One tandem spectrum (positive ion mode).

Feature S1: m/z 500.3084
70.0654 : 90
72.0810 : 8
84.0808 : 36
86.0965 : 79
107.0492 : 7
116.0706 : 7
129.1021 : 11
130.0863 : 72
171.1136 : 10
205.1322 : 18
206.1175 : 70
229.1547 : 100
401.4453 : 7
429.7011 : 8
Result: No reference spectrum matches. No confident formula. Low-mass fragments fit 116.0706 C5H10NO2+, 86.0965 C5H12N+, 84.0808 C5H10N+, 72.0810 C4H10N+, 70.0654 C4H8N+. Commonly read as 86.0965 (leucine or isoleucine immonium), 84.0808 (lysine or pipecolate immonium), 70.0654 (proline immonium), though other structures fit. Observed at 172 s.

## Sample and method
Organism or sample type: Rattus norvegicus
Acquired on: maXis
Method: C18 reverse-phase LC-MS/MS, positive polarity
Material: feces
Data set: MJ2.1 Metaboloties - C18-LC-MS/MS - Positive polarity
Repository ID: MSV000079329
